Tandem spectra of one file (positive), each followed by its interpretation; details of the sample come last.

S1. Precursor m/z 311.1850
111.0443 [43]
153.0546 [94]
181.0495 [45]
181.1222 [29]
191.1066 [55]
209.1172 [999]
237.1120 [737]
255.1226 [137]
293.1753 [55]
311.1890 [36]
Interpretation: Ion C17H27O5+, likely [M+H]+ of C17H26O5; structure open. Confidence 0.83. Eluted at 547 s.

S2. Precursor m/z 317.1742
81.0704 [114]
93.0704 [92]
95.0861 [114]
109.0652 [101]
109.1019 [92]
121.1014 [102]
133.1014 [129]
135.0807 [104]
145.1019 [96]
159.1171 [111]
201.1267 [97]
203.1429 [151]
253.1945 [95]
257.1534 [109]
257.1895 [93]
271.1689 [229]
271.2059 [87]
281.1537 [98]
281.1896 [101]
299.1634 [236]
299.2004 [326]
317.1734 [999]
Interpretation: Mass differences fit H2O to 299.1634, 2 H2O to 281.1537, CH2O2 to 271.1689, C2H4O2 to 257.1534. Fragments with one fitting formula: 109.1019 C8H13+, 109.0652 C7H9O+, 95.0861 C7H11+, 93.0704 C7H9+, 81.0704 C6H9+. Eluted at 548 s.

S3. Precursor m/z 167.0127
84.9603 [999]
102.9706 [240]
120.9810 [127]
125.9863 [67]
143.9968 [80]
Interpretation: Reads as inorganic or metal-containing ion. Confidence 0.80. Eluted at 552 s.

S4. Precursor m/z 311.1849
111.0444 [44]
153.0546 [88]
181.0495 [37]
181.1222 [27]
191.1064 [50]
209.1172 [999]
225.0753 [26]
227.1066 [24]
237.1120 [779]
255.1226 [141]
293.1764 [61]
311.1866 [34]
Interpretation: Ion C17H27O5+, likely [M+H]+ of C17H26O5; structure open. Confidence 0.83. Eluted at 553 s.

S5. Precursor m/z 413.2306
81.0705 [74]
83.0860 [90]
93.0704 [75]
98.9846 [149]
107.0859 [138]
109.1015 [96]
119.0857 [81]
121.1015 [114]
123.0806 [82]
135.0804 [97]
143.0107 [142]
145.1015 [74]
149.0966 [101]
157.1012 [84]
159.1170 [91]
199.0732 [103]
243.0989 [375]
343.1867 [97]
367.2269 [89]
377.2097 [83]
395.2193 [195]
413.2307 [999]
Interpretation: Mass differences fit 2 H2O to 377.2097, CH2O2 to 367.2269. Fragments with one fitting formula: 157.1012 C12H13+, 149.0966 C10H13O+, 123.0806 C8H11O+, 119.0857 C9H11+, 109.1015 C8H13+, 107.0859 C8H11+, 93.0704 C7H9+, 83.0860 C6H11+. Eluted at 554 s.

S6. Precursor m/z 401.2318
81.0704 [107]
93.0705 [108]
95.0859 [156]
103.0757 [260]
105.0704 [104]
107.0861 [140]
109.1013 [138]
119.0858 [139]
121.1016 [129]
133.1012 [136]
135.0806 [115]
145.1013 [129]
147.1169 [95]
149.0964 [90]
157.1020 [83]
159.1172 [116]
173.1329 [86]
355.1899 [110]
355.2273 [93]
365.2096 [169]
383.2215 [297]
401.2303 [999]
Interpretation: Mass differences fit H2O to 383.2215, CH2O2 to 355.2273, C2H6O to 355.1899. Fragments with one fitting formula: 119.0858 C9H11+, 109.1013 C8H13+, 107.0861 C8H11+, 105.0704 C8H9+, 103.0757 C5H11O2+, 95.0859 C7H11+, 93.0705 C7H9+, 81.0704 C6H9+. Eluted at 559 s.

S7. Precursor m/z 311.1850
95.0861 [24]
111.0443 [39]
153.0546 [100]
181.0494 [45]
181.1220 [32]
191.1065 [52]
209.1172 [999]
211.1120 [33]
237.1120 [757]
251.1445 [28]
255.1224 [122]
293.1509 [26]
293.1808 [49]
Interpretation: Ion C17H27O5+, likely [M+H]+ of C17H26O5; structure open. Confidence 0.82. Eluted at 559 s.

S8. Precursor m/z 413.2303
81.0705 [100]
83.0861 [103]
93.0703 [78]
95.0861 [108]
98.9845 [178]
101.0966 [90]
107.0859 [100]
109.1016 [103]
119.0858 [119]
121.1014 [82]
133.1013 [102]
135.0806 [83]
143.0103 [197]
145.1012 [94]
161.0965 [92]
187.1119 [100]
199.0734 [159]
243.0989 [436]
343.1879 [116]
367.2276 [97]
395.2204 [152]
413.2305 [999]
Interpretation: Mass differences fit H2O to 395.2204. Fragments with one fitting formula: 119.0858 C9H11+, 109.1016 C8H13+, 107.0859 C8H11+, 101.0966 C6H13O+, 95.0861 C7H11+, 93.0703 C7H9+, 83.0861 C6H11+, 81.0705 C6H9+. Eluted at 565 s.

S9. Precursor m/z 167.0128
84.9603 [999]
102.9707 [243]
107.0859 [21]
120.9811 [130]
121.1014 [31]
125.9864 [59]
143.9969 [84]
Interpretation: Reads as inorganic or metal-containing ion. Confidence 0.80. Eluted at 566 s.

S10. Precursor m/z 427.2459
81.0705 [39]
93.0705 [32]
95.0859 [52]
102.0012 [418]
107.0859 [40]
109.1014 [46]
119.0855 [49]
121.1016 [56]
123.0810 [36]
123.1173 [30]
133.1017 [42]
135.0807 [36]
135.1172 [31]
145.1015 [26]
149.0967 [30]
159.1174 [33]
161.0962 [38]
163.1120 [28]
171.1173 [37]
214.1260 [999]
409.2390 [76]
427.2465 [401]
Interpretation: The ion at 214.1260 would be the monomer if this is a proton-bound dimer. Fragments with one fitting formula: 95.0859 C7H11+. Eluted at 567 s.

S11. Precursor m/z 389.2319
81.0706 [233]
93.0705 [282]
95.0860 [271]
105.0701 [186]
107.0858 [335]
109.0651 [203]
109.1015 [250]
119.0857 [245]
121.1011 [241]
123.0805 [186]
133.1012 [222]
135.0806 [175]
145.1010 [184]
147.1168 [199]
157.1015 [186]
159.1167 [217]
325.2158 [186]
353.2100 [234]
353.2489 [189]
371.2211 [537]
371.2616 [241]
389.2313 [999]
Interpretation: The ion is C23H33O5+. Confidence 0.97. Eluted at 569 s.

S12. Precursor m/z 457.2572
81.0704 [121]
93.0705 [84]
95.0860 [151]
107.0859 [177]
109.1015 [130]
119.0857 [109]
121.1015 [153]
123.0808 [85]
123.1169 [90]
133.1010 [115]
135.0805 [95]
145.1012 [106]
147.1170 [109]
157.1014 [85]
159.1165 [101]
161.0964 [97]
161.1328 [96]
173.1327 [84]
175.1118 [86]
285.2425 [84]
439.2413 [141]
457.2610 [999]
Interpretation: Ion formula probably C27H37O6+. This scan alone may not settle the call. Confidence 0.71. Eluted at 571 s.

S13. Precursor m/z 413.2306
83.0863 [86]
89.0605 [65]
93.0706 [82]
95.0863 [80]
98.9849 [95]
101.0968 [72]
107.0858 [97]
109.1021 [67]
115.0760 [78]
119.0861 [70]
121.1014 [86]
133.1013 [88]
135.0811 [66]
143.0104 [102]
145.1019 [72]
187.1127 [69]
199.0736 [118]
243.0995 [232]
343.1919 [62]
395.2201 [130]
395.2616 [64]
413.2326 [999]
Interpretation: Ion formula probably C25H33O5+. This scan alone may not settle the call. Confidence 0.70. Eluted at 572 s.

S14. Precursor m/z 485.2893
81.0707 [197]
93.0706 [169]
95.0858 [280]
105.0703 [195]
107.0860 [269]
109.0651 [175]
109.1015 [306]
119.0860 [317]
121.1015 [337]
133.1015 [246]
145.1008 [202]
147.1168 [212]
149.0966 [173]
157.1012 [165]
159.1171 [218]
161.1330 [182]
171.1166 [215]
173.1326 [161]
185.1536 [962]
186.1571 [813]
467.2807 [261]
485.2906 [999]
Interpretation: Ion formula probably C29H41O6+. Confidence 0.65. Eluted at 576 s.

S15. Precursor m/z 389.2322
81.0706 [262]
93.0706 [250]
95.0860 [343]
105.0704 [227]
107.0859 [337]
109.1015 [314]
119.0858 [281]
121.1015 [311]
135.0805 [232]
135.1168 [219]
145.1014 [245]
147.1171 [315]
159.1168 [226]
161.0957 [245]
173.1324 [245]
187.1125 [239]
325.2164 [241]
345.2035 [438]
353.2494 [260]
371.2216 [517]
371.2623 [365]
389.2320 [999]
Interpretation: Ion formula probably C23H33O5+. This scan alone may not settle the call. Confidence 0.87. Eluted at 578 s.

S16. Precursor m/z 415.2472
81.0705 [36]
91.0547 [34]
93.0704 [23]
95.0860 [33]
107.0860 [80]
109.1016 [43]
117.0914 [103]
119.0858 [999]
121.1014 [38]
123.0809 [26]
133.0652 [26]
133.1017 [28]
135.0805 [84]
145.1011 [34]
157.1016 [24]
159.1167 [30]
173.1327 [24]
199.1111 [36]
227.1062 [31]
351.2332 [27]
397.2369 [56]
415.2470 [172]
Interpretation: The ion is C25H35O5+. This scan alone may not settle the call. Confidence 0.93. Eluted at 580 s.

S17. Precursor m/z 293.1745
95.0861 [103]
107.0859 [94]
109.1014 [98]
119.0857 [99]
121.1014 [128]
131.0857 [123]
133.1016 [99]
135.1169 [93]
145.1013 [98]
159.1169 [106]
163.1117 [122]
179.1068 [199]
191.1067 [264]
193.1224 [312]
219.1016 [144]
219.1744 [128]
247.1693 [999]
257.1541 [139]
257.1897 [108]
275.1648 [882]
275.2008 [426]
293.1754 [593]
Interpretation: Ion C17H25O4+, likely [M+H]+ of C17H24O4; structure open. Confidence 0.86. Eluted at 582 s.

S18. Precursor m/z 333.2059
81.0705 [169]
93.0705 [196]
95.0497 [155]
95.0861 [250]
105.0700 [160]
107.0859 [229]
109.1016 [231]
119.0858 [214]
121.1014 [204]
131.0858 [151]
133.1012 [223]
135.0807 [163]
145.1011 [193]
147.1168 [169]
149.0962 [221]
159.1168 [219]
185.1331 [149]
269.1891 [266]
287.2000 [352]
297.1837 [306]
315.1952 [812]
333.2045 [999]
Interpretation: Mass differences fit H2O to 315.1952. Fragments with one fitting formula: 149.0962 C10H13O+, 147.1168 C11H15+, 119.0858 C9H11+, 109.1016 C8H13+, 107.0859 C8H11+, 95.0861 C7H11+, 93.0705 C7H9+, 81.0705 C6H9+. Eluted at 585 s.

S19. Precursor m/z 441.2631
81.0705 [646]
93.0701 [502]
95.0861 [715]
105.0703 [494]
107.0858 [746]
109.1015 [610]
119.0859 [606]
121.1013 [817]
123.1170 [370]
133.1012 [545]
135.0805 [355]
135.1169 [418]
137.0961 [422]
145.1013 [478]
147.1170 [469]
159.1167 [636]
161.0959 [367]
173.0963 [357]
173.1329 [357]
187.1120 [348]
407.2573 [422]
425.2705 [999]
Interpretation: The ion is C27H37O5+. Confidence 0.98. Eluted at 587 s.

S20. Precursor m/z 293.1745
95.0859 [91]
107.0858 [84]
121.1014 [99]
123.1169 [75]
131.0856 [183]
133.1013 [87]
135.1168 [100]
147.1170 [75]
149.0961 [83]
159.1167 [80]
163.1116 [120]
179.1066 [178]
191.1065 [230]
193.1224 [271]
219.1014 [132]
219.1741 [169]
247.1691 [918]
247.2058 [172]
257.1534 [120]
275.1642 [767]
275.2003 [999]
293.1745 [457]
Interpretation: Ion C17H25O4+, likely [M+H]+ of C17H24O4; structure open. Confidence 0.85. Eluted at 587 s.

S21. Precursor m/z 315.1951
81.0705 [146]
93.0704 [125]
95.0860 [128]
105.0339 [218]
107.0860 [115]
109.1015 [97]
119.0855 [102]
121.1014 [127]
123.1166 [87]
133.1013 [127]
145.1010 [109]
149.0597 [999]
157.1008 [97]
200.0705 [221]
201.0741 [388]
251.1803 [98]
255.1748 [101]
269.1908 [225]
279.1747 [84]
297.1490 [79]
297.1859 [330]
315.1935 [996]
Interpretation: Mass differences fit H2O to 297.1859, CH2O2 to 269.1908, C2H4O2 to 255.1748. Fragments with one fitting formula: 119.0855 C9H11+, 109.1015 C8H13+, 107.0860 C8H11+, 95.0860 C7H11+, 93.0704 C7H9+, 81.0705 C6H9+. Eluted at 588 s.

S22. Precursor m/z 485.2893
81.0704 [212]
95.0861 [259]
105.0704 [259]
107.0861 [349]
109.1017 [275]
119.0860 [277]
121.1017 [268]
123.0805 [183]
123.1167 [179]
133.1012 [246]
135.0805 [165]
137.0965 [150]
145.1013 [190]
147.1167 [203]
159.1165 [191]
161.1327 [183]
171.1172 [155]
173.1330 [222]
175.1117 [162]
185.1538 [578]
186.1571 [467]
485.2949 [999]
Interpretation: Fragments with one fitting formula: 173.1330 C13H17+, 147.1167 C11H15+, 119.0860 C9H11+, 109.1017 C8H13+, 107.0861 C8H11+, 105.0704 C8H9+, 95.0861 C7H11+, 81.0704 C6H9+. Eluted at 589 s.

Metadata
Source given for the study: environmental samples
Mass spectrometer: Q Exactive
Study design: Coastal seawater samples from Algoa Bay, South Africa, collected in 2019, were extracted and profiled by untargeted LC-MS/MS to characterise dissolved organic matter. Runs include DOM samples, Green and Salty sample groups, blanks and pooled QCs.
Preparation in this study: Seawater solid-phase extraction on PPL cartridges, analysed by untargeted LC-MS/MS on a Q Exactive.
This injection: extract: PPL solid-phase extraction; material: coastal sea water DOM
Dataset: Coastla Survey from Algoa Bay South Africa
